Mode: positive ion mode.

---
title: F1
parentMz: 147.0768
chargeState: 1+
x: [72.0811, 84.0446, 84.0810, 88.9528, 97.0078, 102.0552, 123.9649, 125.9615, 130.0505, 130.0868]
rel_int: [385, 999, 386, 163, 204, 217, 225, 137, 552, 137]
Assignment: Likely Glutamine, NC(=O)CCC(N)C(=O)O (C5H10N2O3, [M+H]+). Class: Carboxylic acids and derivatives. This scan alone may not settle the call. Estimated probability 0.89. Retention 1.1 min.
Peaks:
m/z 130.0505 C5H8NO3+ (NH3 lost)
m/z 102.0552 C4H8NO2+ (CH3NO lost)
m/z 84.0446 C4H6NO+ (CH5NO2 lost)
m/z 72.0811 C4H10N+ (CHNO3 lost)
Candidates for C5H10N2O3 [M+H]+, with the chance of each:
Glutamine, NC(=O)CCC(N)C(=O)O 0.89
none of these 0.11

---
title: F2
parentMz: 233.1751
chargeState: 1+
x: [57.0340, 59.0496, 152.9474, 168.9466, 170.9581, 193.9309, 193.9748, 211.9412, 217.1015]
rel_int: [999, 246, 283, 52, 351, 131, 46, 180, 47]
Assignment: C12H25O4+; most likely C12H24O4 as [M+H]+. No structure assigned. Estimated probability 0.78. Retention 3.1 min.
Peaks:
m/z 59.0496 C3H7O+ (C9H18O3 lost)
m/z 57.0340 C3H5O+ (C9H20O3 lost)

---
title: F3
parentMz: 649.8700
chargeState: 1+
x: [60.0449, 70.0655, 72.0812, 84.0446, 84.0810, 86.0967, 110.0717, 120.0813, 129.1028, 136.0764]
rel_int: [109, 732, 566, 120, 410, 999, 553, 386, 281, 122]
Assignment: Low-mass fragments fit 136.0764 C8H10NO+, 129.1028 C6H13N2O+, 120.0813 C8H10N+, 110.0717 C5H8N3+, 86.0967 C5H12N+, 84.0810 C5H10N+, 84.0446 C4H6NO+, 72.0812 C4H10N+, 70.0655 C4H8N+, 60.0449 C2H6NO+. Commonly read as 120.0813 (phenylalanine immonium), 110.0717 (histidine immonium), 86.0967 (leucine or isoleucine immonium), though other structures fit. Retention 3.7 min.

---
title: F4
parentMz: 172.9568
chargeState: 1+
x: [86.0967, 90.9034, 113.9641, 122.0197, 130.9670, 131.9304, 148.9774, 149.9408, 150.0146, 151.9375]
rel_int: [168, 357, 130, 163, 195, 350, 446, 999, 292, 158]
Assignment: Reads as inorganic or metal-containing ion. Estimated probability 0.80. Retention 0.7 min.

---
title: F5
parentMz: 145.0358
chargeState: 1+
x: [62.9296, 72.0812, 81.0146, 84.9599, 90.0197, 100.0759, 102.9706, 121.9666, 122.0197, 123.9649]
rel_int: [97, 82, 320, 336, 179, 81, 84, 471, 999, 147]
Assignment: Unknown. Retention 0.2 min.

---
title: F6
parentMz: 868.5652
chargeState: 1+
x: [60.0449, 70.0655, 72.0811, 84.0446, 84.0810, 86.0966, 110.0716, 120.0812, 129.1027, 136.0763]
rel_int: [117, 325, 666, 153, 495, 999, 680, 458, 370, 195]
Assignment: Low-mass fragments fit 136.0763 C8H10NO+, 129.1027 C6H13N2O+, 120.0812 C8H10N+, 110.0716 C5H8N3+, 86.0966 C5H12N+, 84.0810 C5H10N+, 84.0446 C4H6NO+, 72.0811 C4H10N+, 70.0655 C4H8N+, 60.0449 C2H6NO+. Commonly read as 136.0763 (tyrosine immonium), 120.0812 (phenylalanine immonium), 110.0716 (histidine immonium), though other structures fit. Retention 3.9 min.

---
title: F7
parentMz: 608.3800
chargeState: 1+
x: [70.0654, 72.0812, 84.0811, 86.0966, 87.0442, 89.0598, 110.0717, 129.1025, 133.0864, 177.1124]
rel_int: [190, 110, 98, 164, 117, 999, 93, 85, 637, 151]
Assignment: Low-mass fragments fit 133.0864 C6H13O3+, 129.1025 C6H13N2O+, 110.0717 C5H8N3+, 89.0598 C4H9O2+, 87.0442 C4H7O2+, 86.0966 C5H12N+, 84.0811 C5H10N+, 72.0812 C4H10N+, 70.0654 C4H8N+. Commonly read as 133.0864 (polyethylene glycol unit), 89.0598 (polyethylene glycol unit), 86.0966 (leucine or isoleucine immonium), though other structures fit. Retention 2.4 min.

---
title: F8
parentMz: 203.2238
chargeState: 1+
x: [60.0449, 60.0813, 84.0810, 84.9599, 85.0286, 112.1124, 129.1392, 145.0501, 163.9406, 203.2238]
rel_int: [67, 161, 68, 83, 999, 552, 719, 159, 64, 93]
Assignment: Composition C10H27N4+; not identified further. Much of the strong signal is not assigned to this ion. Retention 0.8 min.

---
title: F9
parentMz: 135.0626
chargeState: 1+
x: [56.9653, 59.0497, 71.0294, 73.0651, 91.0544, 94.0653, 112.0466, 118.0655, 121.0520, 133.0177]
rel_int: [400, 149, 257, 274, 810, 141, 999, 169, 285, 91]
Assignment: No confident match or formula. Retention 1.5 min.

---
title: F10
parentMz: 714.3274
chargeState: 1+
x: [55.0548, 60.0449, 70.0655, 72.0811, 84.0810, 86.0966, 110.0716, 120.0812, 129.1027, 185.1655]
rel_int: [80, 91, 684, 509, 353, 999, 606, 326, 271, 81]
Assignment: Low-mass fragments fit 129.1027 C6H13N2O+, 120.0812 C8H10N+, 110.0716 C5H8N3+, 86.0966 C5H12N+, 84.0810 C5H10N+, 72.0811 C4H10N+, 70.0655 C4H8N+, 60.0449 C2H6NO+, 55.0548 C4H7+. Commonly read as 120.0812 (phenylalanine immonium), 110.0716 (histidine immonium), 86.0966 (leucine or isoleucine immonium), though other structures fit. Retention 3.7 min.

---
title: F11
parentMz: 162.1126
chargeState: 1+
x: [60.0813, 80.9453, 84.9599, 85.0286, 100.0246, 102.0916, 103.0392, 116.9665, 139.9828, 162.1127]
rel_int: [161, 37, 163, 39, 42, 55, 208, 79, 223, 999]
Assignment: Composition C7H16NO3+; not identified further. Retention 2.1 min.

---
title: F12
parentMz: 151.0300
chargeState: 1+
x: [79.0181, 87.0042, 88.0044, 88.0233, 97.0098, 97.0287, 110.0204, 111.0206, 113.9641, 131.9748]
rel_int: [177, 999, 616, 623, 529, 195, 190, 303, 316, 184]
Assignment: Unassigned. Retention 2.2 min.

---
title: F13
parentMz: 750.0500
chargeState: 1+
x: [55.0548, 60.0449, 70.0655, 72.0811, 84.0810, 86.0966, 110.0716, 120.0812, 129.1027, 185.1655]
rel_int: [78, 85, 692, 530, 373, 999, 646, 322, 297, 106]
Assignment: Low-mass fragments fit 129.1027 C6H13N2O+, 120.0812 C8H10N+, 110.0716 C5H8N3+, 86.0966 C5H12N+, 84.0810 C5H10N+, 72.0811 C4H10N+, 70.0655 C4H8N+, 60.0449 C2H6NO+, 55.0548 C4H7+. Commonly read as 120.0812 (phenylalanine immonium), 110.0716 (histidine immonium), 86.0966 (leucine or isoleucine immonium), though other structures fit. Retention 3.7 min.

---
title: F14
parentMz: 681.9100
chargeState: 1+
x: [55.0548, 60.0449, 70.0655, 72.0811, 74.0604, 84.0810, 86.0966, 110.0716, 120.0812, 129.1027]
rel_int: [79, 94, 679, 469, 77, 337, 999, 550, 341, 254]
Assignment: Low-mass fragments fit 129.1027 C6H13N2O+, 120.0812 C8H10N+, 110.0716 C5H8N3+, 86.0966 C5H12N+, 84.0810 C5H10N+, 74.0604 C3H8NO+, 72.0811 C4H10N+, 70.0655 C4H8N+, 60.0449 C2H6NO+, 55.0548 C4H7+. Commonly read as 120.0812 (phenylalanine immonium), 110.0716 (histidine immonium), 86.0966 (leucine or isoleucine immonium), though other structures fit. Retention 3.7 min.

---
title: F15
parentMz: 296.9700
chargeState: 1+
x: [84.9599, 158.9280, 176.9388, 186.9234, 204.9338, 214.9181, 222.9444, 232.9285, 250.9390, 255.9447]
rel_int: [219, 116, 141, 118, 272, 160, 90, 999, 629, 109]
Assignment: Reads as inorganic or metal-containing ion. Estimated probability 0.80. Retention 2.8 min.

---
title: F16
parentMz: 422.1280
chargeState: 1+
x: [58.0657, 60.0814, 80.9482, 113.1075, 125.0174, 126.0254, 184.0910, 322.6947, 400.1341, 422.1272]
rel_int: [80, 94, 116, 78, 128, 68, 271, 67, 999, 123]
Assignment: Low-mass fragments fit 113.1075 C6H13N2+, 60.0814 C3H10N+, 58.0657 C3H8N+. Retention 3.3 min.

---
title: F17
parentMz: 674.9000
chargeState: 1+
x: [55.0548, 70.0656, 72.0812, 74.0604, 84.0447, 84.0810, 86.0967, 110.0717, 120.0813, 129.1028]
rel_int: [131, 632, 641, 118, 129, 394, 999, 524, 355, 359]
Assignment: Low-mass fragments fit 129.1028 C6H13N2O+, 120.0813 C8H10N+, 110.0717 C5H8N3+, 86.0967 C5H12N+, 84.0810 C5H10N+, 84.0447 C4H6NO+, 74.0604 C3H8NO+, 72.0812 C4H10N+, 70.0656 C4H8N+, 55.0548 C4H7+. Commonly read as 120.0813 (phenylalanine immonium), 110.0717 (histidine immonium), 86.0967 (leucine or isoleucine immonium), though other structures fit. Retention 3.9 min.

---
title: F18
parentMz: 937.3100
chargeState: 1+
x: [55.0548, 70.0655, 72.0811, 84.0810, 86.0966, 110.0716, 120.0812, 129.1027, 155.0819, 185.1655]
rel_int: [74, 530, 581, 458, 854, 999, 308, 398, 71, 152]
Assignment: Low-mass fragments fit 155.0819 C7H11N2O2+, 129.1027 C6H13N2O+, 120.0812 C8H10N+, 110.0716 C5H8N3+, 86.0966 C5H12N+, 84.0810 C5H10N+, 72.0811 C4H10N+, 70.0655 C4H8N+, 55.0548 C4H7+. Commonly read as 120.0812 (phenylalanine immonium), 110.0716 (histidine immonium), 86.0966 (leucine or isoleucine immonium), though other structures fit. Retention 3.7 min.

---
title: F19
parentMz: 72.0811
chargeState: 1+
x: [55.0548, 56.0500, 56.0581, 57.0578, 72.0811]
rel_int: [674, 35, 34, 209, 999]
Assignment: Best ion formula, uncertain: C4H10N+. Estimated probability 0.87. Retention 3.4 min.
Peaks:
m/z 72.0811 C4H10N+ precursor
m/z 56.0500 C3H6N+ (CH4 lost)
m/z 55.0548 C4H7+ (NH3 lost)

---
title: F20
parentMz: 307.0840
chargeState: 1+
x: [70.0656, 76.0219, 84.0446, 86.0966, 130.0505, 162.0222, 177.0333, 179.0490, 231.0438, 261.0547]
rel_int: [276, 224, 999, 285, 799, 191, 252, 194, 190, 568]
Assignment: Low-mass fragments fit 86.0966 C5H12N+, 84.0446 C4H6NO+, 70.0656 C4H8N+. Commonly read as 86.0966 (leucine or isoleucine immonium), 84.0446 (glutamate or glutamine fragment), 70.0656 (proline immonium), though other structures fit. Retention 1.1 min.

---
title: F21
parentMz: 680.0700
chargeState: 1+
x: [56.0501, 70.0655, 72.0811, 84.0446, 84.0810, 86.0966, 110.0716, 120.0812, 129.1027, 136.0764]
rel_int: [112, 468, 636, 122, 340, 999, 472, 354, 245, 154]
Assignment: Low-mass fragments fit 136.0764 C8H10NO+, 129.1027 C6H13N2O+, 120.0812 C8H10N+, 110.0716 C5H8N3+, 86.0966 C5H12N+, 84.0810 C5H10N+, 84.0446 C4H6NO+, 72.0811 C4H10N+, 70.0655 C4H8N+, 56.0501 C3H6N+. Commonly read as 136.0764 (tyrosine immonium), 120.0812 (phenylalanine immonium), 110.0716 (histidine immonium), though other structures fit. Retention 3.9 min.

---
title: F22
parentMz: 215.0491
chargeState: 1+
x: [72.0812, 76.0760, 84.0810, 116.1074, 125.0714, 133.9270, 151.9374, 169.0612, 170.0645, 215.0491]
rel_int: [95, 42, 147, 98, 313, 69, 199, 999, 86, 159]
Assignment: Best ion formula, uncertain: C8H11N2O3S+. This scan alone may not settle the call. Estimated probability 0.79. Retention 0.5 min.
Peaks:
m/z 215.0491 C8H11N2O3S+ precursor
m/z 169.0612 C7H9N2O3+ (CH2S lost)
m/z 125.0714 C6H9N2O+ (C2H2O2S lost)
m/z 84.0810 C5H10N+ (C3HNO3S lost)

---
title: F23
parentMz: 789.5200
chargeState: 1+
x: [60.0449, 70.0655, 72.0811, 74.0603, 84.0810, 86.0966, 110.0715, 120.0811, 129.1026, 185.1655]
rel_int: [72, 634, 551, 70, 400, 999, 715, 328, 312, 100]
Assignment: Low-mass fragments fit 129.1026 C6H13N2O+, 120.0811 C8H10N+, 110.0715 C5H8N3+, 86.0966 C5H12N+, 84.0810 C5H10N+, 74.0603 C3H8NO+, 72.0811 C4H10N+, 70.0655 C4H8N+, 60.0449 C2H6NO+. Commonly read as 120.0811 (phenylalanine immonium), 110.0715 (histidine immonium), 86.0966 (leucine or isoleucine immonium), though other structures fit. Retention 3.7 min.

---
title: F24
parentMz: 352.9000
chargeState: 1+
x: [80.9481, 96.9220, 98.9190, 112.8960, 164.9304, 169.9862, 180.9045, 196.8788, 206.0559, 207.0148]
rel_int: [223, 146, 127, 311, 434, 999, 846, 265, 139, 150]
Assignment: Reads as inorganic or metal-containing ion. Estimated probability 0.80. Retention 0.3 min.

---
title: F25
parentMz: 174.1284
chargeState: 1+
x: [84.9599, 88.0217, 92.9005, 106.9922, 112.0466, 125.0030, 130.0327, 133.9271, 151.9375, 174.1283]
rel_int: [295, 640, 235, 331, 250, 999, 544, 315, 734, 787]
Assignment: Best ion formula, uncertain: C12H16N+. This spectrum alone may not be enough to confirm it. Much of the strong signal is not assigned to this ion. Retention 1.5 min.

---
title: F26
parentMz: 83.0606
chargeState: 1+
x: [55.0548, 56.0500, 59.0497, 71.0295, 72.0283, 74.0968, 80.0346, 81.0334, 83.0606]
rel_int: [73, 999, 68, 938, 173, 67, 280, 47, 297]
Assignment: Composition C4H7N2+; not identified further. This scan alone may not settle the call. Retention 0.4 min.

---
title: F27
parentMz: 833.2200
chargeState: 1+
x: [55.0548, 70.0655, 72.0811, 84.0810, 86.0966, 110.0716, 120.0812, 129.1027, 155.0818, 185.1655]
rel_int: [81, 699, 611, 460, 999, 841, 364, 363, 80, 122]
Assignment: Low-mass fragments fit 155.0818 C7H11N2O2+, 129.1027 C6H13N2O+, 120.0812 C8H10N+, 110.0716 C5H8N3+, 86.0966 C5H12N+, 84.0810 C5H10N+, 72.0811 C4H10N+, 70.0655 C4H8N+, 55.0548 C4H7+. Commonly read as 120.0812 (phenylalanine immonium), 110.0716 (histidine immonium), 86.0966 (leucine or isoleucine immonium), though other structures fit. Retention 3.6 min.

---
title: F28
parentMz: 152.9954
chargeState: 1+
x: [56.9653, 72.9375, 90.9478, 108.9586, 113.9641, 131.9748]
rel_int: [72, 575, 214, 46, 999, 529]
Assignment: Reads as inorganic or metal-containing ion. Estimated probability 0.80. Retention 1.7 min.

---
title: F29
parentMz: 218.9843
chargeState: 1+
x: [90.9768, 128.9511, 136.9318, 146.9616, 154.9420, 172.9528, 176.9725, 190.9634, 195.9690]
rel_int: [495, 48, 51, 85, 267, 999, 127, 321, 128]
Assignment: Reads as inorganic or metal-containing ion. Estimated probability 0.80. Retention 2.0 min.

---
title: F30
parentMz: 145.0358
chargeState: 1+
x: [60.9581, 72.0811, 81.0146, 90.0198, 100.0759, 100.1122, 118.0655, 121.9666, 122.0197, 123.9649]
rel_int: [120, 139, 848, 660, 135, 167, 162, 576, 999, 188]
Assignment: No confident match or formula. Retention 2.9 min.

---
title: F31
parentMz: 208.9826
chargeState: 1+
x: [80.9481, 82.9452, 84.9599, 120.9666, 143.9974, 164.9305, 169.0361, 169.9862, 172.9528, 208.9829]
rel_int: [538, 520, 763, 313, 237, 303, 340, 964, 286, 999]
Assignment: Unknown. Retention 0.3 min.

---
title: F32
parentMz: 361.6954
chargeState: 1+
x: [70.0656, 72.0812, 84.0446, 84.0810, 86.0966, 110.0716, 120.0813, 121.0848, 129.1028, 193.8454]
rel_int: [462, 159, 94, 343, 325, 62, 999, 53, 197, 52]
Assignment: Low-mass fragments fit 129.1028 C6H13N2O+, 120.0813 C8H10N+, 110.0716 C5H8N3+, 86.0966 C5H12N+, 84.0810 C5H10N+, 84.0446 C4H6NO+, 72.0812 C4H10N+, 70.0656 C4H8N+. Commonly read as 120.0813 (phenylalanine immonium), 86.0966 (leucine or isoleucine immonium), 84.0810 (lysine or pipecolate immonium), though other structures fit. Retention 1.6 min.

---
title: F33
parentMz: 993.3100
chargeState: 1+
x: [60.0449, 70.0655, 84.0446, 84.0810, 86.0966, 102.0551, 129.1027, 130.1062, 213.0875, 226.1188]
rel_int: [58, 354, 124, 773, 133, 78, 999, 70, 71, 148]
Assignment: Low-mass fragments fit 129.1027 C6H13N2O+, 102.0551 C4H8NO2+, 86.0966 C5H12N+, 84.0810 C5H10N+, 84.0446 C4H6NO+, 70.0655 C4H8N+, 60.0449 C2H6NO+. Commonly read as 84.0810 (lysine or pipecolate immonium), 70.0655 (proline immonium), though other structures fit. Retention 2.4 min.

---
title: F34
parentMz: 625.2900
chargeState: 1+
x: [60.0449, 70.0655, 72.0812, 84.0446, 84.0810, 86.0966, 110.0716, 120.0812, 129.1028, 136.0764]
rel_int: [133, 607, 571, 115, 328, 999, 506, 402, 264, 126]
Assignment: Low-mass fragments fit 136.0764 C8H10NO+, 129.1028 C6H13N2O+, 120.0812 C8H10N+, 110.0716 C5H8N3+, 86.0966 C5H12N+, 84.0810 C5H10N+, 84.0446 C4H6NO+, 72.0812 C4H10N+, 70.0655 C4H8N+, 60.0449 C2H6NO+. Commonly read as 120.0812 (phenylalanine immonium), 110.0716 (histidine immonium), 86.0966 (leucine or isoleucine immonium), though other structures fit. Retention 3.8 min.

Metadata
Organism or sample type: Mus musculus
Acquired on: Q Exactive
Study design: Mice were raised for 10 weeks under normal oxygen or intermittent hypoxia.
Material: aorta
Data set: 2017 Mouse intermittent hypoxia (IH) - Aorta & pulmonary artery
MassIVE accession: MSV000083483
